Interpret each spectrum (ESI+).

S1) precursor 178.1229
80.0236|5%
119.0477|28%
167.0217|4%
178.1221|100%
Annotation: The ion is C11H16NO+. This scan alone may not settle the call. RT = 1.8 min

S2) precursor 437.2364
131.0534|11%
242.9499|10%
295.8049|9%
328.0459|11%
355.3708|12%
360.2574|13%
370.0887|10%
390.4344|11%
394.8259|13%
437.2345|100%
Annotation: Ion formula probably C18H38NaO10+. Another ion of the same compound would help confirm this. RT = 2.6 min

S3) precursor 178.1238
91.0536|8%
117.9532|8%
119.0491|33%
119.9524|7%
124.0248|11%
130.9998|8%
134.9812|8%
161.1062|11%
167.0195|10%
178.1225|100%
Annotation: The ion is C11H16NO+. This scan alone may not settle the call. RT = 2.6 min

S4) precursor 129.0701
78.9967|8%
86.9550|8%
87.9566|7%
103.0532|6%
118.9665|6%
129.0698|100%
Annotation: Ion formula probably C10H9+. RT = 3.5 min

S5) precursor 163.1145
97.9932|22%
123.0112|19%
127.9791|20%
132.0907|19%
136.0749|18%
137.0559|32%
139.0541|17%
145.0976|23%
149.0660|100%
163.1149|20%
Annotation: Ion formula probably C8H19OS+. This scan alone may not settle the call. Much of the strong signal is not assigned to this ion. RT = 3.9 min

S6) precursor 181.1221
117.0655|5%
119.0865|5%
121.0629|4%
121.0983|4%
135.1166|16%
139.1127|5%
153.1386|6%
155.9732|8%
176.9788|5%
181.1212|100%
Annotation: C11H17O2+; most likely C11H16O2 as [M+H]+. No structure assigned. RT = 4.1 min

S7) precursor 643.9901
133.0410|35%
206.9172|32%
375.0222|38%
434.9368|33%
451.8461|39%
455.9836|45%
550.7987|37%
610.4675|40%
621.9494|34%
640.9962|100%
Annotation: No formula scored well. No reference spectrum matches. RT = 4.2 min

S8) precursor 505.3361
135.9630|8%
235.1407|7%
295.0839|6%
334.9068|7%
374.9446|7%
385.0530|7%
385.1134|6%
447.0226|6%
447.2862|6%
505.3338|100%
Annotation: Ion formula probably C26H49O9+. This scan alone may not settle the call. RT = 4.3 min

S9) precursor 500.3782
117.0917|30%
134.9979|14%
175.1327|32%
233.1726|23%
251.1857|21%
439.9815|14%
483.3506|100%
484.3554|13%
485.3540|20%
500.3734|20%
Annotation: Likely PPG (8), CC(O)COC(C)COC(C)COC(C)COC(C)COC(C)COC(C)COC(C)CO or a close isomer (C24H50O9, [M+NH4]+). This scan alone may not settle the call. Estimated probability 0.86. RT = 4.4 min.
Peak assignments: 117.0917: C6H13O2+; 175.1327: C9H19O3+; 251.1857: C12H27O5+; 483.3506: C24H51O9+ loss of NH3; 500.3734: C24H54NO9+ (precursor)
Chance of each structure for C24H50O9 [M+NH4]+: PPG (8), CC(O)COC(C)COC(C)COC(C)COC(C)COC(C)COC(C)COC(C)CO: 0.41; CC(O)COC(C)COC(C)COC(C)COCC(C)OCC(C)OCC(C)OCC(C)O: 0.07; OCCCOCCCOCCCOCCCOCCCOCCCOCCCOCCCO: 0.03; none of these: 0.49

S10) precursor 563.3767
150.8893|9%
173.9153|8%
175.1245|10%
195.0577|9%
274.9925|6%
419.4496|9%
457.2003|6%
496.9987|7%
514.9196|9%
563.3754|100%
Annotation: The ion is C27H56NaO10+. Another ion of the same compound would help confirm this. RT = 4.6 min

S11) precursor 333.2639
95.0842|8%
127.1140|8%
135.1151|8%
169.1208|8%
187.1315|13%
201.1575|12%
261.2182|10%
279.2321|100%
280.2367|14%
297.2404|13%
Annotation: The ion is C18H37O5+. This scan alone may not settle the call. Estimated probability 0.92. RT = 4.7 min.
Peak assignments: 169.1208: C10H17O2+; 187.1315: C10H19O3+; 279.2321: C18H31O2+ loss of 3 H2O; 297.2404: C18H33O3+ loss of 2 H2O
Chance of each structure for C18H36O5 [M+H]+: Isophloionolic acid, O=C(O)CCCCCCCC(O)C(O)CCCCCCCCO: 0.11; 9,10,12-trihydroxyoctadecanoic acid, CCCCCCC(O)CC(O)C(O)CCCCCCCC(=O)O: 0.04; 9,10,13-trihydroxystearic acid, CCCCCC(O)CCC(O)C(O)CCCCCCCC(=O)O: 0.03; none of these: 0.82

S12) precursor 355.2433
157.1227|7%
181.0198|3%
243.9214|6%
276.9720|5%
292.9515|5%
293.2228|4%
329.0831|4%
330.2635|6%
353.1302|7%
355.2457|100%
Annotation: Ion formula probably C18H36NaO5+. Another ion of the same compound would help confirm this. RT = 4.8 min

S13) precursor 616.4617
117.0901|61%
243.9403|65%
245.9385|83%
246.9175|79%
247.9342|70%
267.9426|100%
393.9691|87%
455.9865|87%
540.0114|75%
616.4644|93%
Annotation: Ion formula probably C30H66NO11+. This scan alone may not settle the call. Much of the strong signal is not assigned to this ion. RT = 5.0 min

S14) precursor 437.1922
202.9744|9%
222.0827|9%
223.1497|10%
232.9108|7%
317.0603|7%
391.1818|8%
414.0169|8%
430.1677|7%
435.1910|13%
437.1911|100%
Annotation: Ion formula probably C24H30NaO6+. This scan alone may not settle the call. RT = 5.2 min

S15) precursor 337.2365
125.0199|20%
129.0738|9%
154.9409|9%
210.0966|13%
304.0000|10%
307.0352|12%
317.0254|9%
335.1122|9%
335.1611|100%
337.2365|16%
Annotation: Ion formula probably C20H33O4+. This scan alone may not settle the call. Much of the strong signal is not assigned to this ion. RT = 5.4 min

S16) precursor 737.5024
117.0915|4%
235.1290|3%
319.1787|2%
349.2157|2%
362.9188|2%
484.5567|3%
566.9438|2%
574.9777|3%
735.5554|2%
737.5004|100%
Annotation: The ion is C36H74NaO13+. Another ion of the same compound would help confirm this. RT = 5.6 min

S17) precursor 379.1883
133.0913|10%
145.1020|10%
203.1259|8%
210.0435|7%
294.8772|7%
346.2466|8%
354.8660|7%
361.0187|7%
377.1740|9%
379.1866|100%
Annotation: Ion formula probably C22H28NaO4+. This scan alone may not settle the call. RT = 5.6 min

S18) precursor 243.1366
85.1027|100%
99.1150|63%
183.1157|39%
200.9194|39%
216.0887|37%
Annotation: Ion formula probably C14H20NaO2+. This scan alone may not settle the call. RT = 5.7 min

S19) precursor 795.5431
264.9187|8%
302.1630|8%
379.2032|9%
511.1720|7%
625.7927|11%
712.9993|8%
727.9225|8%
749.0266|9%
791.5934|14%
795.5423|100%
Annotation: Ion formula probably C39H80NaO14+. Another ion of the same compound would help confirm this. RT = 5.8 min

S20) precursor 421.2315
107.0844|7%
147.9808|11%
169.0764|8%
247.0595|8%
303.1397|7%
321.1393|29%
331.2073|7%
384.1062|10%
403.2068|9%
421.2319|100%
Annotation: Ion formula probably C18H39NaO7P+. RT = 6.1 min

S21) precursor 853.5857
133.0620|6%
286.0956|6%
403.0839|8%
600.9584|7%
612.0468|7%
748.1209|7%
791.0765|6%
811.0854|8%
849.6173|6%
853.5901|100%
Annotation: Ion formula probably C42H86NaO15+. Another ion of the same compound would help confirm this. RT = 6.1 min

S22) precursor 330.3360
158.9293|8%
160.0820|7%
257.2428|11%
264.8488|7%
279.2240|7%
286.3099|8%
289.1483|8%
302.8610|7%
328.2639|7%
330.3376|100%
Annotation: Ion formula probably C20H44NO2+. RT = 6.2 min

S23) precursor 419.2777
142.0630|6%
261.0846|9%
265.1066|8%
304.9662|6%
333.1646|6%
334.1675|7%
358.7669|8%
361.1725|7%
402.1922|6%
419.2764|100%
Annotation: Ion formula probably C25H39O5+. This scan alone may not settle the call. RT = 6.4 min

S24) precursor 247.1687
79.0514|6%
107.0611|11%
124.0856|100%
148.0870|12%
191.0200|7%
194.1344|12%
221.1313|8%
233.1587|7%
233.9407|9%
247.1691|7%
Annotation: Ion formula probably C16H23O2+. The call may need more than this one scan. Much of the strong signal is not assigned to this ion. RT = 6.6 min

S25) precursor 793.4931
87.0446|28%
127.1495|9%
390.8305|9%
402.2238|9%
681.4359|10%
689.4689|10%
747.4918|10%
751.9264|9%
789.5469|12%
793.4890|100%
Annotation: The ion is C38H74NaO15+. Another ion of the same compound would help confirm this. RT = 6.7 min

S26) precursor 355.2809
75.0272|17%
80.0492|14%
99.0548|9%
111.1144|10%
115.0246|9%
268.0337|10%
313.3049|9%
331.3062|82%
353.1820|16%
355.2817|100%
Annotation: Ion formula probably C19H40NaO4+. Another ion of the same compound would help confirm this. RT = 6.7 min

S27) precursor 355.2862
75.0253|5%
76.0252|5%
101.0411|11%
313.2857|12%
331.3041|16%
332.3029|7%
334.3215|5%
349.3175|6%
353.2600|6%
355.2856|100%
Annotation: Ion formula probably C21H39O4+. This scan alone may not settle the call. RT = 6.7 min

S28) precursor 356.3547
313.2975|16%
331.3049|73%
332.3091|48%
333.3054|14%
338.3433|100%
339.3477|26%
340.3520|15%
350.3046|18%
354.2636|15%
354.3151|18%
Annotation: The ion is C22H46NO2+. This scan alone may not settle the call. Much of the strong signal is not assigned to this ion. RT = 7.1 min

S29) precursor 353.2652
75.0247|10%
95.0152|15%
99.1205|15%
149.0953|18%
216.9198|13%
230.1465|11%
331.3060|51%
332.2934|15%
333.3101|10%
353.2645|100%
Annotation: The ion is C19H38NaO4+. Another ion of the same compound would help confirm this. Much of the strong signal is not assigned to this ion. RT = 7.1 min

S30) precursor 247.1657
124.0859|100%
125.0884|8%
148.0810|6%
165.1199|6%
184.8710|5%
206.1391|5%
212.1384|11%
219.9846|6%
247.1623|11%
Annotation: Ion formula probably C12H19N6+. This scan alone may not settle the call. Estimated probability 0.82. RT = 7.2 min.
Peak assignments: 124.0859: C6H10N3+; 206.1391: C10H16N5+ loss of C2H3N

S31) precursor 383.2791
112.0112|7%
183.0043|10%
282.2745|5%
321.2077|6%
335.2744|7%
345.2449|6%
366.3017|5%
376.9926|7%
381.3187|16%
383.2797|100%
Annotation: Ion formula probably C22H39O5+. This scan alone may not settle the call. RT = 7.4 min

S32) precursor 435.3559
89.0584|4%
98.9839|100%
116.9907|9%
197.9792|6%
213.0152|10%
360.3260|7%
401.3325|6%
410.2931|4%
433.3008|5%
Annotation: [M+Na]+ of C24H48N2O3; a weak lead is 2-amino-6-(octadecanoylamino)hexanoic acid, CCCCCCCCCCCCCCCCCC(=O)NCCCCC(N)C(=O)O or something close to it. This scan alone may not settle the call. Estimated probability 0.54. RT = 7.5 min.
Peak assignments: 360.3260: C24H42NO+ loss of H6NNaO2
Chance of each structure for C24H48N2O3 [M+Na]+: 2-amino-6-(octadecanoylamino)hexanoic acid, CCCCCCCCCCCCCCCCCC(=O)NCCCCC(N)C(=O)O: 0.54; none of these: 0.46

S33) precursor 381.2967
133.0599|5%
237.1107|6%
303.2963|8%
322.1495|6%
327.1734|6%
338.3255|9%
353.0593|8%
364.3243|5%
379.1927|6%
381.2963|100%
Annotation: Ion formula probably C21H42NaO4+. This scan alone may not settle the call. RT = 7.8 min

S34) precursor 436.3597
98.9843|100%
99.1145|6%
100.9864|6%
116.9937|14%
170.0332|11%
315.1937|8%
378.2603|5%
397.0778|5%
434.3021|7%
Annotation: Ion formula probably C24H52O4P+. The selected precursor is its M+1 isotope peak. Estimated probability 0.58. RT = 8.0 min

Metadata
Acquired on: maXis
Study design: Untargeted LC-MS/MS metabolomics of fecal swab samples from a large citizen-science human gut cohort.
Run type: blank
Dataset: AmericanGut3K dataset
Repository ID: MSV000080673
